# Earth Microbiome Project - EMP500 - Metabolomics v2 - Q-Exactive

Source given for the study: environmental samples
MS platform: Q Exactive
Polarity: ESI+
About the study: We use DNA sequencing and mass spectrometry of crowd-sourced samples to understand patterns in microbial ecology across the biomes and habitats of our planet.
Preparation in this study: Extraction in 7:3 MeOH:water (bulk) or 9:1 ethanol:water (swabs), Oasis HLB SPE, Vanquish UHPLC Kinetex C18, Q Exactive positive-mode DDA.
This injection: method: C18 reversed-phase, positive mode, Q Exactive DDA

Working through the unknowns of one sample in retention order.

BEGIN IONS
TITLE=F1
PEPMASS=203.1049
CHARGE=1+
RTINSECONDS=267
55.018 4 C3H3O+
67.055 7 C5H7+
79.054 8 C6H7+
81.070 7 C6H9+
91.054 15 C7H7+
93.070 9 C7H9+
95.049 4 C6H7O+
95.086 5 C7H11+
105.070 15 C8H9+
107.049 8 C7H7O+
107.085 5 C8H11+
117.070 10 C9H9+
119.049 5 C8H7O+
119.085 16 C9H11+
128.062 4
129.070 24 C10H9+
131.085 10
133.065 12 C9H9O+
133.101 11
143.085 37 C11H11+
145.101 4
147.080 11 C10H11O+
147.117 5
157.064 4
157.076 10
157.101 28
159.080 8
159.117 7
161.096 9 C11H13O+
161.133 5
167.085 5
175.076 5
175.112 15
185.096 20
185.132 10
203.105 100 C11H16NaO2+ precursor
END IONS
Best ion formula, uncertain: C11H16NaO2+. This scan alone may not settle the call.

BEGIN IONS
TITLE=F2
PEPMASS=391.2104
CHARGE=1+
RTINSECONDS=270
55.018 9 C3H3O+
57.034 11 C3H5O+
67.055 15 C5H7+
69.070 10 C5H9+
79.054 17 C6H7+
81.034 11 C5H5O+
81.070 23 C6H9+
91.054 17 C7H7+
93.070 22 C7H9+
95.049 11 C6H7O+
95.085 16 C7H11+
97.065 9 C6H9O+
105.070 17 C8H9+
107.049 17 C7H7O+
107.085 11 C8H11+
109.065 19 C7H9O+
117.070 14 C9H9+
119.085 13 C9H11+
121.065 12 C8H9O+
129.070 10 C10H9+
131.086 16
133.065 12 C9H9O+
133.101 10
135.080 13
137.059 11 C8H9O2+
143.085 10 C11H11+
145.101 11
147.080 10 C10H11O+
149.096 11 C10H13O+
151.075 9 C9H11O2+
159.081 12 C11H11O+
161.096 15 C11H13O+
173.096 10 C12H13O+
177.091 9 C11H13O2+
373.199 20 C20H30NaO5+
391.209 100 C20H32NaO6+ precursor
END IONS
Likely formula C20H32O6 ([M+Na]+, ion C20H32NaO6+).

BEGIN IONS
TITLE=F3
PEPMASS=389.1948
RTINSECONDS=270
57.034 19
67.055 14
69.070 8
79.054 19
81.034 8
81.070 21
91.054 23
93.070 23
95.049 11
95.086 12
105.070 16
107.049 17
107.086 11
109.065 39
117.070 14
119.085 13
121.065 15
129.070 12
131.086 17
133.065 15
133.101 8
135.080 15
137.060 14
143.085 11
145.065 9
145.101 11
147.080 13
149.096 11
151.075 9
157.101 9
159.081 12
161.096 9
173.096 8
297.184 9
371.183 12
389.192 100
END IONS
Candidate ion formulas, none certain: C22H29O6+ (score 0.78, explains 96%); C15H34O9P+ (score 0.12, explains 100%). Assuming C22H29O6+: fragments: 297.184 C20H25O2+, 173.096 C12H13O+, 161.096 C11H13O+, 159.081 C11H11O+, 157.101 C12H13+, 151.075 C9H11O2+, 149.096 C10H13O+, 147.080 C10H11O+, 145.065 C10H9O+, 143.085 C11H11+, 137.060 C8H9O2+, 133.065 C9H9O+, 129.070 C10H9+, 121.065 C8H9O+, 119.085 C9H11+, 117.070 C9H9+, 109.065 C7H9O+, 107.086 C8H11+, 107.049 C7H7O+, 105.070 C8H9+, 95.086 C7H11+, 95.049 C6H7O+, 93.070 C7H9+, 91.054 C7H7+, 81.070 C6H9+, 81.034 C5H5O+, 79.054 C6H7+, 69.070 C5H9+, 67.055 C5H7+, 57.034 C3H5O+. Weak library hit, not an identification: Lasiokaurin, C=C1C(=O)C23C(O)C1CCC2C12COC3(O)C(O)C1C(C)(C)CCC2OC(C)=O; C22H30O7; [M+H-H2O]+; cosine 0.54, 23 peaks.

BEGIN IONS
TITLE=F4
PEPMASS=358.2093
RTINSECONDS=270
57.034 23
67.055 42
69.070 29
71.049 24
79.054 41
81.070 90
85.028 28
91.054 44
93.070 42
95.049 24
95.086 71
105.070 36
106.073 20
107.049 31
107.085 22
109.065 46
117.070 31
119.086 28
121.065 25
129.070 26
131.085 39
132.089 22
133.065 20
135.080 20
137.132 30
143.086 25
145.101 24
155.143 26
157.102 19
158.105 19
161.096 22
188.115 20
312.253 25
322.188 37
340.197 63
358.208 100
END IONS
Ion formula C22H29O4+; adduct and structure open. The selected precursor is its M+1 isotope peak.

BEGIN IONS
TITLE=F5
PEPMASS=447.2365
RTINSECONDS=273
57.034 9 C3H5O+
67.055 9 C5H7+
69.070 8 C5H9+
79.054 11 C6H7+
81.034 6 C5H5O+
81.070 14 C6H9+
83.049 4 C5H7O+
91.054 11 C7H7+
93.070 12 C7H9+
95.049 8 C6H7O+
95.086 8 C7H11+
97.065 5 C6H9O+
105.070 9 C8H9+
107.049 6 C7H7O+
107.085 6 C8H11+
109.065 11 C7H9O+
109.101 4 C8H13+
117.070 7 C9H9+
118.086 6
119.085 7 C9H11+
121.065 5 C8H9O+
129.070 5 C10H9+
131.085 8
133.065 7 C9H9O+
133.101 5
135.080 7
137.046 17
137.059 6 C8H9O2+
143.085 6 C11H11+
145.065 5 C10H9O+
147.080 5 C10H11O+
149.096 4 C10H13O+
159.080 4 C11H11O+
161.096 4 C11H13O+
163.075 5 C10H11O2+
447.236 100 C25H35O7+ precursor
END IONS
Ion formula C25H35O7+; adduct and structure open.

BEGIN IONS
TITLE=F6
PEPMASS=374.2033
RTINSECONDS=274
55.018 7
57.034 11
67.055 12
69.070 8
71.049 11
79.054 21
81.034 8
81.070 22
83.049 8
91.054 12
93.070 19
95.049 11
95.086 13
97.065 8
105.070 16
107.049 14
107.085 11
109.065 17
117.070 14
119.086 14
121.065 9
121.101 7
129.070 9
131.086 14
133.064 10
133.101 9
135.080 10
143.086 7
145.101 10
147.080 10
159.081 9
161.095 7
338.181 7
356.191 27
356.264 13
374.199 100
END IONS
Neutral losses: 2 H2O to 338.181. Fragments with one fitting formula: 143.086 C11H11+, 133.064 C9H9O+, 129.070 C10H9+, 121.065 C8H9O+, 119.086 C9H11+, 117.070 C9H9+, 109.065 C7H9O+, 107.085 C8H11+, 107.049 C7H7O+, 105.070 C8H9+, 97.065 C6H9O+, 95.086 C7H11+, 95.049 C6H7O+, 93.070 C7H9+, 91.054 C7H7+, 83.049 C5H7O+, 81.070 C6H9+, 81.034 C5H5O+, 79.054 C6H7+, 71.049 C4H7O+, 69.070 C5H9+, 67.055 C5H7+, 55.018 C3H3O+. Commonly read as 91.054 (benzyl or tropylium), though other structures fit.

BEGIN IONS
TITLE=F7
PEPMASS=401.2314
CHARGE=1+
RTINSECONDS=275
57.034 5 C3H5O+
67.055 9 C5H7+
69.070 6 C5H9+
79.054 9 C6H7+
81.070 13 C6H9+
91.054 9 C7H7+
93.070 10 C7H9+
95.049 5 C6H7O+
95.085 8 C7H11+
97.065 5 C6H9O+
105.070 8 C8H9+
107.049 7 C7H7O+
107.085 7 C8H11+
109.065 8 C7H9O+
109.101 5 C8H13+
117.070 7 C9H9+
118.086 46
119.091 10
121.065 4 C8H9O+
121.101 5
129.070 6 C10H9+
131.085 9
133.065 5 C9H9O+
133.101 7
135.080 6
143.085 6 C11H11+
145.101 8
149.096 5 C10H13O+
157.101 6 C12H13+
159.080 5 C11H11O+
159.117 5 C12H15+
169.101 6 C13H13+
171.117 5 C13H15+
309.221 5 C22H29O+
383.220 18 C22H32NaO4+
401.231 100 C22H34NaO5+ precursor
END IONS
Best ion formula, uncertain: C22H34NaO5+. This ion alone may not settle the call.

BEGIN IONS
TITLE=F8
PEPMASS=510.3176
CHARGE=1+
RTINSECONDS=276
60.081 5 C3H10N+
86.096 19 C5H12N+
104.107 83 C5H14NO+
118.086 23 C5H12NO2+
125.000 6 C2H6O4P+
132.102 2
184.073 100 C5H15NO4P+
474.298 2
492.308 12 C24H47NO7P+
END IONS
A weak lead: LPC 16:1;O, C24H48NO8P, [M+H]+.

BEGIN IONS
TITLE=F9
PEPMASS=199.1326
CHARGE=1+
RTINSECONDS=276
55.018 17 C3H3O+
55.055 19 C4H7+
57.034 11 C3H5O+
67.055 21 C5H7+
69.070 23 C5H9+
79.054 33 C6H7+
81.070 17 C6H9+
83.049 18 C5H7O+
91.054 25 C7H7+
93.070 37 C7H9+
95.049 11 C6H7O+
95.086 18 C7H11+
97.065 18 C6H9O+
105.070 14 C8H9+
107.086 37 C8H11+
111.044 90 C6H7O2+
117.070 27 C9H9+
119.085 11 C9H11+
121.101 14
125.060 26 C7H9O2+
128.062 13
129.070 92 C10H9+
131.085 22
135.080 27
135.117 31 C10H15+
143.086 94
145.101 26
155.085 96
157.065 32
157.101 100
163.112 23 C11H15O+
166.078 18
171.081 32
171.117 75
181.101 57
181.122 29 C11H17O2+
END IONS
Ion formula C11H19O3+; adduct and structure open. This scan alone may not settle the call.

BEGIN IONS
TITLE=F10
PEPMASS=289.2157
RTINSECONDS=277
67.055 26 C5H7+
69.070 23 C5H9+
79.054 27 C6H7+
81.070 39 C6H9+
91.054 42 C7H7+
93.070 34 C7H9+
95.085 32 C7H11+
105.070 55 C8H9+
107.085 25 C8H11+
117.070 28 C9H9+
119.085 54 C9H11+
129.070 18 C10H9+
131.085 46
133.065 19 C9H9O+
133.101 53
135.080 23
143.085 21 C11H11+
145.101 51
147.080 26 C10H11O+
147.117 42 C11H15+
149.096 22 C10H13O+
157.101 21 C12H13+
159.080 24 C11H11O+
159.117 33 C12H15+
161.096 26 C11H13O+
161.132 21 C12H17+
169.101 24
173.096 34 C12H13O+
175.112 24 C12H15O+
183.117 24
187.112 24 C13H15O+
225.163 18 C17H21+
243.174 24 C17H23O+
253.159 18
271.169 56
289.216 100 C19H29O2+ precursor
END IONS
Ion formula C19H29O2+; adduct and structure open.

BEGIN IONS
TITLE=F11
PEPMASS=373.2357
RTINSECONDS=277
57.034 28 C3H5O+
67.055 32 C5H7+
79.054 43 C6H7+
81.070 49 C6H9+
91.054 44 C7H7+
93.070 50 C7H9+
95.049 29 C6H7O+
95.086 32 C7H11+
97.065 26 C6H9O+
105.070 45 C8H9+
107.049 40 C7H7O+
107.085 36 C8H11+
109.065 55 C7H9O+
117.070 38 C9H9+
119.086 35 C9H11+
121.065 33 C8H9O+
129.070 34 C10H9+
131.085 52
133.065 33 C9H9O+
133.101 29
135.080 35
143.085 30 C11H11+
145.065 29 C10H9O+
145.101 28
147.080 31 C10H11O+
149.096 33 C10H13O+
155.085 22 C12H11+
157.101 31 C12H13+
159.080 33 C11H11O+
161.096 31 C11H13O+
169.101 31 C13H13+
177.091 26 C11H13O2+
183.117 25 C14H15+
337.179 27
355.189 100
373.237 34 C21H34NaO4+ precursor
END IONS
Ion formula C21H34NaO4+; adduct and structure open. This ion alone may not settle the call.

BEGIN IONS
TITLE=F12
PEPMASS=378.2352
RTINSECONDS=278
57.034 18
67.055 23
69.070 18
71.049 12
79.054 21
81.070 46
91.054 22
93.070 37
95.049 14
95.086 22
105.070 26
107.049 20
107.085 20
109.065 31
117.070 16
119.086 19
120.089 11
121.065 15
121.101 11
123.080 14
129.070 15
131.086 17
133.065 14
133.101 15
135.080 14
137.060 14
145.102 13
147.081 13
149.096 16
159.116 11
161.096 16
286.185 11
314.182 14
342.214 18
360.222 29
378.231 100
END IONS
Neutral losses: 2 H2O to 342.214. Fragments with one fitting formula: 149.096 C10H13O+, 137.060 C8H9O2+, 129.070 C10H9+, 123.080 C8H11O+, 121.065 C8H9O+, 119.086 C9H11+, 117.070 C9H9+, 109.065 C7H9O+, 107.085 C8H11+, 107.049 C7H7O+, 105.070 C8H9+, 95.086 C7H11+, 95.049 C6H7O+, 93.070 C7H9+, 91.054 C7H7+, 81.070 C6H9+, 79.054 C6H7+, 71.049 C4H7O+, 69.070 C5H9+, 67.055 C5H7+, 57.034 C3H5O+. Commonly read as 91.054 (benzyl or tropylium), though other structures fit.

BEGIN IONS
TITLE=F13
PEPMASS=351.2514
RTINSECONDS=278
55.055 6 C4H7+
67.055 14 C5H7+
69.070 9 C5H9+
79.054 10 C6H7+
81.070 21 C6H9+
83.049 8 C5H7O+
83.086 6 C6H11+
91.054 7 C7H7+
93.070 11 C7H9+
95.049 6 C6H7O+
95.085 14 C7H11+
105.070 8 C8H9+
107.085 11 C8H11+
109.065 8 C7H9O+
109.101 8 C8H13+
111.044 17 C6H7O2+
119.085 8 C9H11+
121.101 10
131.085 6
133.101 10
135.080 6
135.117 10 C10H15+
137.060 100 C8H9O2+
147.117 10 C11H15+
149.096 6 C10H13O+
151.112 8 C10H15O+
161.096 10 C11H13O+
161.132 7 C12H17+
163.112 6 C11H15O+
175.112 8 C12H15O+
203.179 9 C15H23+
231.174 11 C16H23O+
249.185 10 C16H25O2+
277.180 31 C17H25O3+
295.191 9 C17H27O4+
315.195 5
END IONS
A weak lead: MG 18:4, C21H34O4, [M+H]+.

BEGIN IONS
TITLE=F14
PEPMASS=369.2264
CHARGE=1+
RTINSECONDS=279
57.034 3
67.055 4
69.070 4
81.070 10 C6H9+
93.070 4 C7H9+
95.085 6 C7H11+
107.085 4 C8H11+
109.065 5 C7H9O+
109.101 4
111.044 17 C6H7O2+
119.086 4
121.101 5
125.060 6 C7H9O2+
131.086 3
133.101 5
135.080 4
135.117 6 C10H15+
137.060 100 C8H9O2+
147.117 8 C11H15+
149.096 5 C10H13O+
151.075 3
161.096 8 C11H13O+
161.132 4
163.112 4 C11H15O+
165.091 4
175.112 7 C12H15O+
179.107 4 C11H15O2+
203.179 11 C15H23+
213.164 5
221.190 3
231.174 16 C16H23O+
249.185 14 C16H25O2+
277.180 64 C17H25O3+
295.190 17 C17H27O4+
351.216 8 C20H31O5+
369.228 5 C20H33O6+ precursor
END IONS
Likely formula C20H32O6 ([M+H]+, ion C20H33O6+).

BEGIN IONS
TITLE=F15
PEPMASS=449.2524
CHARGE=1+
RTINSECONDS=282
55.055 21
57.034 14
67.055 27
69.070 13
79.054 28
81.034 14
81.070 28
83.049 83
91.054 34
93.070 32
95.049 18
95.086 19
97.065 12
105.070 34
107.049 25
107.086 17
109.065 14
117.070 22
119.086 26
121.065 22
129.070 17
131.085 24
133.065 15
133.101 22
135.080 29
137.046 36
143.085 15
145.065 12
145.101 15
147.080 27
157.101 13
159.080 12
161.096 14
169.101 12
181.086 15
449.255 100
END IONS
Fragments with one fitting formula: 169.101 C13H13+, 157.101 C12H13+, 143.085 C11H11+, 137.046 C5H5N4O+, 129.070 C10H9+, 121.065 C8H9O+, 119.086 C9H11+, 117.070 C9H9+, 109.065 C7H9O+, 107.086 C8H11+, 107.049 C7H7O+, 105.070 C8H9+, 97.065 C6H9O+, 95.086 C7H11+, 95.049 C6H7O+, 93.070 C7H9+, 91.054 C7H7+, 83.049 C5H7O+, 81.070 C6H9+, 81.034 C5H5O+, 79.054 C6H7+, 69.070 C5H9+, 67.055 C5H7+, 57.034 C3H5O+, 55.055 C4H7+. Commonly read as 91.054 (benzyl or tropylium), though other structures fit.
